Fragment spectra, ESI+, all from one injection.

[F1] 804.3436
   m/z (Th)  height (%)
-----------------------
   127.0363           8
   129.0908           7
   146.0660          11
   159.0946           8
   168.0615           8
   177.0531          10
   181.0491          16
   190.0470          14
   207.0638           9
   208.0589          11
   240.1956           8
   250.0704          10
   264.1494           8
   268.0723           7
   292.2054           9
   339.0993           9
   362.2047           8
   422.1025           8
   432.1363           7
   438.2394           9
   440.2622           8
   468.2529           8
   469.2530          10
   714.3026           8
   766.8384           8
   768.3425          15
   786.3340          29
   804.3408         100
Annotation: Precursor loses H2O to 786.3340. By mass alone: 129.0908 C7H13O2+. Retention 3.8 min.

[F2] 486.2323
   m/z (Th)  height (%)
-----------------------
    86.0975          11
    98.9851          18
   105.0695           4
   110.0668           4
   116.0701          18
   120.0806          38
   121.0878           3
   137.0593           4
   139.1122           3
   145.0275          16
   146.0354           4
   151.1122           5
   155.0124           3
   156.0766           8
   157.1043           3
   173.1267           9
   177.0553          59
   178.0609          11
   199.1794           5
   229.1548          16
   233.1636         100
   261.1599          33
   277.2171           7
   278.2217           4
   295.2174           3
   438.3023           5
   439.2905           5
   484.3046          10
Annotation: By mass alone: 151.1122 C10H15O+, 120.0806 C8H10N+, 116.0701 C5H10NO2+. Possible markers: 120.0806 (phenylalanine immonium). Retention 4.2 min.

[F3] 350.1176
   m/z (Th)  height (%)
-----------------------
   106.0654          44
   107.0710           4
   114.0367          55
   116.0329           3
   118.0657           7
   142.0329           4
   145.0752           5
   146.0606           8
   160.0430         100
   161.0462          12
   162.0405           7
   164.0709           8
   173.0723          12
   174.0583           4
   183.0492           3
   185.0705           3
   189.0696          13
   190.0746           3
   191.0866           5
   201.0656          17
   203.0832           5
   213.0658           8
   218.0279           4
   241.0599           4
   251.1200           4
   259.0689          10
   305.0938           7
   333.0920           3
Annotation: Peaks explained: 201.0656 C11H9N2O2+, 160.0430 C6H10NO2S+, 114.0367 C5H8NS+, 106.0654 C7H8N+. [M+H]+ of C16H19N3O4S; probably Ampicillin, CC1(C)SC2C(NC(=O)C(N)c3ccccc3)C(=O)N2C1C(=O)O or a near isomer. Likely class: Lactams. (p = 0.88). Retention 4.5 min.
Structure candidates for C16H19N3O4S [M+H]+, most likely first: Ampicillin, CC1(C)SC2C(NC(=O)C(N)c3ccccc3)C(=O)N2C1C(=O)O: 0.88; other: 0.12

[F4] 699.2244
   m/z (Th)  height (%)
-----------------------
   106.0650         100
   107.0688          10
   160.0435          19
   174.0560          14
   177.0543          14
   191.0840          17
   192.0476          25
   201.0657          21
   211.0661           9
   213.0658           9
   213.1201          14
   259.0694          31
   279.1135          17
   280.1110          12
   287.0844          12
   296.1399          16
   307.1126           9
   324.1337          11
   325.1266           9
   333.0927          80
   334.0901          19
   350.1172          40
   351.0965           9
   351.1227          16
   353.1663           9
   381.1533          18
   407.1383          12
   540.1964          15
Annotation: [M+H]+ of C32H38N6O8S2; probably CC1(C)SC(C(NC(=O)C(N)c2ccccc2)C(=O)NC(C(=O)NC2C(=O)N3C2SC(C)(C)C3C(=O)O)c2ccccc2)NC1C(=O)O or a near isomer. Likely class: Peptidomimetics. (p = 0.76). Retention 4.5 min.
Structure candidates for C32H38N6O8S2 [M+H]+, most likely first: CC1(C)SC(C(NC(=O)C(N)c2ccccc2)C(=O)NC(C(=O)NC2C(=O)N3C2SC(C)(C)C3C(=O)O)c2ccccc2)NC1C(=O)O: 0.76; other: 0.24

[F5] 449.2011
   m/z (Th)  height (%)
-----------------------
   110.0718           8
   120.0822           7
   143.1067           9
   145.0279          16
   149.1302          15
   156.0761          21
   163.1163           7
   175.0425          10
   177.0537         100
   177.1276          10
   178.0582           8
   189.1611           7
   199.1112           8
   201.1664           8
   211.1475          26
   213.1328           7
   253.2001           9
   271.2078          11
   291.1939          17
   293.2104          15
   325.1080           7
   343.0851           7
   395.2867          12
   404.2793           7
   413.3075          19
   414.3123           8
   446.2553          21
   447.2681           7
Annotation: By mass alone: 156.0761 C6H10N3O2+, 143.1067 C8H15O2+. Retention 4.7 min.

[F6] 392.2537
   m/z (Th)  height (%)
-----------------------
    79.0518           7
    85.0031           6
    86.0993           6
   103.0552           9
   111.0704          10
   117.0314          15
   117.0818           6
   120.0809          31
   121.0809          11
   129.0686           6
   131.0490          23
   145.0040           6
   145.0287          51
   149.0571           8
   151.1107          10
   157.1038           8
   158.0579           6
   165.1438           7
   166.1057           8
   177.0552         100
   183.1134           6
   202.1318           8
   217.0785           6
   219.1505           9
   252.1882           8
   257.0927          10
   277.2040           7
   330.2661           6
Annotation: By mass alone: 129.0686 C10H9+, 120.0809 C8H10N+. Possible markers: 120.0809 (phenylalanine immonium). Retention 4.9 min.

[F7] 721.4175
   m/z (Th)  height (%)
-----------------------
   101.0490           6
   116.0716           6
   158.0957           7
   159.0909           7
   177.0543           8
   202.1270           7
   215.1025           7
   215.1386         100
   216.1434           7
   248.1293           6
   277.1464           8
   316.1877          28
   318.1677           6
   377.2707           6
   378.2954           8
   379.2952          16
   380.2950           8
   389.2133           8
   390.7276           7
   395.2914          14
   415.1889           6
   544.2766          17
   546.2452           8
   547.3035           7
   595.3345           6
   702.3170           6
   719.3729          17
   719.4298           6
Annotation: By mass alone: 159.0909 C10H11N2+, 158.0957 C11H12N+. Retention 5.2 min.

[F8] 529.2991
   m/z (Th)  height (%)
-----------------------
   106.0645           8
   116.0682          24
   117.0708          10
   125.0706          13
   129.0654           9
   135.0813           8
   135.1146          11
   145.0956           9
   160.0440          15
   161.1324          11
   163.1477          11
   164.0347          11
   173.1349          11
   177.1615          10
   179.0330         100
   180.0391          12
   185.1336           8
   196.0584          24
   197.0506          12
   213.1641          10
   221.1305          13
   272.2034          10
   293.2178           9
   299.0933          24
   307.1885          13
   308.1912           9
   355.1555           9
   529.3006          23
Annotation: By mass alone: 163.1477 C12H19+, 161.1324 C12H17+, 129.0654 C5H9N2O2+. Retention 5.4 min.

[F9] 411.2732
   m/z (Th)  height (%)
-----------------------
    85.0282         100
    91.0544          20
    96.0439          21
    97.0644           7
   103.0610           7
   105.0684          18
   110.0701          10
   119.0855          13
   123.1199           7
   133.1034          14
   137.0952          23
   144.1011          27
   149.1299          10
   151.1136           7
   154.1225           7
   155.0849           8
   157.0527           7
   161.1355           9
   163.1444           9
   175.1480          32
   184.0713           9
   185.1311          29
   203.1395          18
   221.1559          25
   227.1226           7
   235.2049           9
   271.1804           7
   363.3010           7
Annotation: Fragments: 185.1311 C14H17+, 175.1480 C13H19+, 137.0952 C9H13O+, 119.0855 C9H11+, 91.0544 C7H7+, 85.0282 C4H5O2+. Ion formula probably C23H39O6+. (p = 0.70). Retention 5.6 min.

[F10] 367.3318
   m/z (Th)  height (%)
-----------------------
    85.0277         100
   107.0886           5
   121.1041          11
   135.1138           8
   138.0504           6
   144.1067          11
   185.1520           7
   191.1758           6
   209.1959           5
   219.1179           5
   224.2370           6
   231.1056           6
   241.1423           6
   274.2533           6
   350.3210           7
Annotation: Ranked ion formulas (unconfirmed): C22H43N2O2+ (43% of fragment height). By mass alone: 85.0277 C4H5O2+. Retention 6.8 min.

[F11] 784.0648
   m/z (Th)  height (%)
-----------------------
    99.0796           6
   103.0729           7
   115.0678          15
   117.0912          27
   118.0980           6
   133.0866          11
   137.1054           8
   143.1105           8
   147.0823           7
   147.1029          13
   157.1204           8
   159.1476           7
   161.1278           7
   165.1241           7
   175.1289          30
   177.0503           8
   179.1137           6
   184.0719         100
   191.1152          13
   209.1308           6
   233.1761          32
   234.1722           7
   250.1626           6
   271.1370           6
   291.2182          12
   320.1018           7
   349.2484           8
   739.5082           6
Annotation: By mass alone: 118.0980 C4H12N3O+, 117.0912 C6H13O2+. Retention 9.6 min.

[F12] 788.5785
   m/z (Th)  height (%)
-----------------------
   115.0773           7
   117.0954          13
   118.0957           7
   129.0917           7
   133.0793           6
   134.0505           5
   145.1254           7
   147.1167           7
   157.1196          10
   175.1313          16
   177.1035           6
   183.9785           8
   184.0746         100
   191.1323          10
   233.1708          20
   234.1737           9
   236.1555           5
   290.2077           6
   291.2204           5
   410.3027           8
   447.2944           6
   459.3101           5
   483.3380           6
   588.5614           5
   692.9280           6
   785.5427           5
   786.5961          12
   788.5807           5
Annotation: Ion formula probably C43H83NO9P+. Retention 10.1 min.

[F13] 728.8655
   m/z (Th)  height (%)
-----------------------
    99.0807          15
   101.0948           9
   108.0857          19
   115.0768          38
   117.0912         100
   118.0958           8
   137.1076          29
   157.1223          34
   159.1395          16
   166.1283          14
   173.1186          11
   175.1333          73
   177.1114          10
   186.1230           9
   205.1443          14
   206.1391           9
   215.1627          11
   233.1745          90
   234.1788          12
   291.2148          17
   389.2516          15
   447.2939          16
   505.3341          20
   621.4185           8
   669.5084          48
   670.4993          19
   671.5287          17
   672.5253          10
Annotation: By mass alone: 157.1223 C9H17O2+, 137.1076 C8H13N2+, 117.0912 C6H13O2+. Retention 10.6 min.

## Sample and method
Source: Mus musculus
Acquired on: maXis
Preparation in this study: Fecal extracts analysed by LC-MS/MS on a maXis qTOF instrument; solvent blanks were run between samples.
Sample metadata: method: maXis qTOF, LC-MS/MS; time: week 1; material: feces; treatment: antibiotics (ampicillin, vancomycin, neomycin, metronidazole) and bile acid gavage
Project: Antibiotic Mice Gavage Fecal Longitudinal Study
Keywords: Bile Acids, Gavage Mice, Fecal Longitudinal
